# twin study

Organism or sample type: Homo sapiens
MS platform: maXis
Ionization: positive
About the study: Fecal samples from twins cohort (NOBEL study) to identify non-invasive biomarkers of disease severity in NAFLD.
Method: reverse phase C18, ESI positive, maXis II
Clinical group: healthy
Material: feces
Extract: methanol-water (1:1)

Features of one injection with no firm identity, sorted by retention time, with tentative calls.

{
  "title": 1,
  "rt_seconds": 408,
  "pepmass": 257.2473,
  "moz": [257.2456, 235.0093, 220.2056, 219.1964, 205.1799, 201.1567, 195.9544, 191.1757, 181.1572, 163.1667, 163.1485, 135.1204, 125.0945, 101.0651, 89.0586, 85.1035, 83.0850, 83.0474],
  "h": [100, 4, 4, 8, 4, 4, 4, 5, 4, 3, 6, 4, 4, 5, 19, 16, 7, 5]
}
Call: Likely formula C16H32O2 ([M+H]+, ion C16H33O2+).

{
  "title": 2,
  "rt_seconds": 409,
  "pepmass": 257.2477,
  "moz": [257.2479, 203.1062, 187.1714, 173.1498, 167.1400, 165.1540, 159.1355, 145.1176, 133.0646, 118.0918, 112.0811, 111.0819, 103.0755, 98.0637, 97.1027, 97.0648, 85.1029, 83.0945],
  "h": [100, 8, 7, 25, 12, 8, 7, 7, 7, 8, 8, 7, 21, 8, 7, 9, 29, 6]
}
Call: Best ion formula, uncertain: C16H33O2+.

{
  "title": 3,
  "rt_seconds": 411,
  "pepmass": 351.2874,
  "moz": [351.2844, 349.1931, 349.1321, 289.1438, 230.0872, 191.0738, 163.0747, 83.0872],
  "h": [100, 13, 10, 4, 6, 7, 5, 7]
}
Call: Ion formula C20H40NaO3+; adduct and structure open. This ion alone may not settle the call.

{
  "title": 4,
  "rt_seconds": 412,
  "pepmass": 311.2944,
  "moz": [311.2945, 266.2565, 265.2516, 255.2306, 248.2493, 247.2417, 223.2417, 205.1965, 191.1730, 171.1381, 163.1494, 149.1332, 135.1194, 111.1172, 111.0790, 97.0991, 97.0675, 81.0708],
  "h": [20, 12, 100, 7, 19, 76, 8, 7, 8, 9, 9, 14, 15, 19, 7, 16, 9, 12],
  "annotation": ["precursor", "", "C18H33O+", "C16H31O2+", "", "C18H31+", "C16H31+", "", "", "C10H19O2+", "", "", "", "C8H15+", "C7H11O+", "", "", ""]
}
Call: Likely formula C20H38O2 ([M+H]+, ion C20H39O2+). Confidence 0.84.

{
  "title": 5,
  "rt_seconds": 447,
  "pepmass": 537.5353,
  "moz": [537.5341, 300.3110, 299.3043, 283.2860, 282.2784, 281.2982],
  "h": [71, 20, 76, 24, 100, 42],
  "annotation": ["precursor", "", "C18H39N2O+", "", "C18H36NO+", ""]
}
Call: [M+H]+ of C34H68N2O2; a weak lead is N-[2-(hexadecanoylamino)ethyl]hexadecanamide, CCCCCCCCCCCCCCCC(=O)NCCNC(=O)CCCCCCCCCCCCCCC or something close to it. Likely class: Fatty Acyls. Confidence 0.65.
Possible structures for C34H68N2O2 [M+H]+ (probability): N-[2-(hexadecanoylamino)ethyl]hexadecanamide, CCCCCCCCCCCCCCCC(=O)NCCNC(=O)CCCCCCCCCCCCCCC 0.65 | other 0.35

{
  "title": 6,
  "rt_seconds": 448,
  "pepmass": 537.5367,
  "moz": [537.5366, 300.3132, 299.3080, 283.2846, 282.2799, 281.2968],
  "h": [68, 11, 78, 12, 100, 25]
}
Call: Ion formula C34H69N2O2+; adduct and structure open. This scan alone may not settle the call.

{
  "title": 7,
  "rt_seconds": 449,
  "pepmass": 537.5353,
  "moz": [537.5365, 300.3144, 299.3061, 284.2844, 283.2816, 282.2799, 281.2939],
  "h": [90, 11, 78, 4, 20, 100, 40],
  "annotation": ["precursor", "", "C18H39N2O+", "", "", "C18H36NO+", "C18H37N2+"]
}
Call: [M+H]+ of C34H68N2O2; a weak lead is N-[2-(hexadecanoylamino)ethyl]hexadecanamide, CCCCCCCCCCCCCCCC(=O)NCCNC(=O)CCCCCCCCCCCCCCC or something close to it. Confidence 0.65.
Possible structures for C34H68N2O2 [M+H]+ (probability): N-[2-(hexadecanoylamino)ethyl]hexadecanamide, CCCCCCCCCCCCCCCC(=O)NCCNC(=O)CCCCCCCCCCCCCCC 0.65 | other 0.35

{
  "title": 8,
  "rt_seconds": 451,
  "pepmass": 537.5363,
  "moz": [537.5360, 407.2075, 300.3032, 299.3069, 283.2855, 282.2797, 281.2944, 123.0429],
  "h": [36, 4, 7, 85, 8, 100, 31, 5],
  "annotation": ["precursor", "", "", "", "", "C18H36NO+", "C18H37N2+", "C7H7O2+"]
}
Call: [M+H]+ of C34H68N2O2; a weak lead is N-[2-(hexadecanoylamino)ethyl]hexadecanamide, CCCCCCCCCCCCCCCC(=O)NCCNC(=O)CCCCCCCCCCCCCCC or something close to it. Confidence 0.64.
Possible structures for C34H68N2O2 [M+H]+ (probability): N-[2-(hexadecanoylamino)ethyl]hexadecanamide, CCCCCCCCCCCCCCCC(=O)NCCNC(=O)CCCCCCCCCCCCCCC 0.64 | other 0.36

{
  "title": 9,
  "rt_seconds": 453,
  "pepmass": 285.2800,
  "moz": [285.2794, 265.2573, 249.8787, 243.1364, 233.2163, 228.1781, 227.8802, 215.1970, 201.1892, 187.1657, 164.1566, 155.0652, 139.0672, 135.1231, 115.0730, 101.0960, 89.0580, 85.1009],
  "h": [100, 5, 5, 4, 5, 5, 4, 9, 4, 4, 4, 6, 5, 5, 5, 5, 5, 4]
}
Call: Ion formula C18H37O2+; adduct and structure open. This scan alone may not settle the call.

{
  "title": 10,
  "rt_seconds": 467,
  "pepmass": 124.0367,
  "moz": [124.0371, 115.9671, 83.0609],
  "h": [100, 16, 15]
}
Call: Best ion formula, uncertain: C4H7NNaO2+. This scan alone may not settle the call.

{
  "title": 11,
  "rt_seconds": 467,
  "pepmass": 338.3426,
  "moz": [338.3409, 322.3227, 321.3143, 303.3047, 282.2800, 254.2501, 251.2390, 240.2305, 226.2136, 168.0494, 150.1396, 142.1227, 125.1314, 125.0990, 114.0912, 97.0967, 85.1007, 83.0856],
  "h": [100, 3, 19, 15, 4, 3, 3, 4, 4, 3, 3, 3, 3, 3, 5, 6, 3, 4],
  "annotation": ["precursor", "", "C22H41O+", "C22H39+", "C18H36NO+", "", "", "C15H30NO+", "", "", "", "C8H16NO+", "C9H17+", "", "C6H12NO+", "", "C6H13+", "C6H11+"]
}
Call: Likely the lipid FA 22:1 amide (C22H43NO, [M+H]+). Confidence 0.88.

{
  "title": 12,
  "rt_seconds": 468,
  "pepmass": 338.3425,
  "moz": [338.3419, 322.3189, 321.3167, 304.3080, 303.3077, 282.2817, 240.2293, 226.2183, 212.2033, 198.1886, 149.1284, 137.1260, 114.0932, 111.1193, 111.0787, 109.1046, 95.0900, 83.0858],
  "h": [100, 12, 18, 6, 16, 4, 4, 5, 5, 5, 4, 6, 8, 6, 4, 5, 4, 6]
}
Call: Ion formula C22H44NO+; adduct and structure open. This scan alone may not settle the call.

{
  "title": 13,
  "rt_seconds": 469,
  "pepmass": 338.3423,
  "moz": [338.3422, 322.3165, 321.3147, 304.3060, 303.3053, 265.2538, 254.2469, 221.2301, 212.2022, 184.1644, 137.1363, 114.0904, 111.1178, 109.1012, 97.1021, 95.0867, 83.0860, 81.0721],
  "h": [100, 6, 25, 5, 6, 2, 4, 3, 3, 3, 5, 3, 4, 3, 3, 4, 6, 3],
  "annotation": ["precursor", "", "C22H41O+", "", "C22H39+", "", "C16H32NO+", "", "", "", "", "C6H12NO+", "", "C8H13+", "", "", "C6H11+", ""]
}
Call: Tentatively the lipid FA 22:1 amide (C22H43NO, [M+H]+). This scan alone may not settle the call. Confidence 0.69.

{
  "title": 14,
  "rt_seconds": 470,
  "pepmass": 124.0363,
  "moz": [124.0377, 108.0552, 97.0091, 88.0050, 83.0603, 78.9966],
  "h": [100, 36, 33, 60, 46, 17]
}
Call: Best ion formula, uncertain: C4H7NNaO2+. This scan alone may not settle the call.

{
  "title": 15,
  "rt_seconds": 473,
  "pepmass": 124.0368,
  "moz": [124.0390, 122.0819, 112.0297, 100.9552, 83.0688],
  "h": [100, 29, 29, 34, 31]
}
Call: Best ion formula, uncertain: C4H7NNaO2+. This scan alone may not settle the call.

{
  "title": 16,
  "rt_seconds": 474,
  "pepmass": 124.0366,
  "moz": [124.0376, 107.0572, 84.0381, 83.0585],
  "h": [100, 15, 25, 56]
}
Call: Best ion formula, uncertain: C4H7NNaO2+. This scan alone may not settle the call.

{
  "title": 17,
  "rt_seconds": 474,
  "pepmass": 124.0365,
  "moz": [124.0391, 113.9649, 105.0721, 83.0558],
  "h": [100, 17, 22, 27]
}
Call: Best ion formula, uncertain: C4H7NNaO2+. This scan alone may not settle the call.

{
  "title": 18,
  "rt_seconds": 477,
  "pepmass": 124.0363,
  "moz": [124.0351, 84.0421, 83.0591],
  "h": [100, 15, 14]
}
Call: Best ion formula, uncertain: C4H7NNaO2+. This scan alone may not settle the call. Confidence 0.73.

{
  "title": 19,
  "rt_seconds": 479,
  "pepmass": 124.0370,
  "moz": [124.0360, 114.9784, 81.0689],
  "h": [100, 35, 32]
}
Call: Best ion formula, uncertain: C4H7NNaO2+. This scan alone may not settle the call.

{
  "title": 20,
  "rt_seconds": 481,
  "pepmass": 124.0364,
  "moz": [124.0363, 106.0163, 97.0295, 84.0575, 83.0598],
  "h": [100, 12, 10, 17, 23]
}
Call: Best ion formula, uncertain: C4H7NNaO2+. This scan alone may not settle the call.

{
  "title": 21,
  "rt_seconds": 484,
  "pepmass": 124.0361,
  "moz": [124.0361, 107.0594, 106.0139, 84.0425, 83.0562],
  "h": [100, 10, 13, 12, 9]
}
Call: Best ion formula, uncertain: C4H7NNaO2+. This scan alone may not settle the call.

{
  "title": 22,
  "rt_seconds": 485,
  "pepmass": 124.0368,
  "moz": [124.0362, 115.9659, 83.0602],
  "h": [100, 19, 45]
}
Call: Best ion formula, uncertain: C4H7NNaO2+. This scan alone may not settle the call.

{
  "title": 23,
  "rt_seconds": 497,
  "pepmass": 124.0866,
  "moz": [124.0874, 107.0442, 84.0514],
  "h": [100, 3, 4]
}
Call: Ion formula C6H10N3+; adduct and structure open. This scan alone may not settle the call.

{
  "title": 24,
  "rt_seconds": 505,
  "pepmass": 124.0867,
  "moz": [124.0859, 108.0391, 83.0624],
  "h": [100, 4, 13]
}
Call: Ion formula C6H10N3+; adduct and structure open. This scan alone may not settle the call.

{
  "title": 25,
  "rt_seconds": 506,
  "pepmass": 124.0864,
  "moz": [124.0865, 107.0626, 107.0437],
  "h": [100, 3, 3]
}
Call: Best ion formula, uncertain: C6H10N3+. This scan alone may not settle the call.
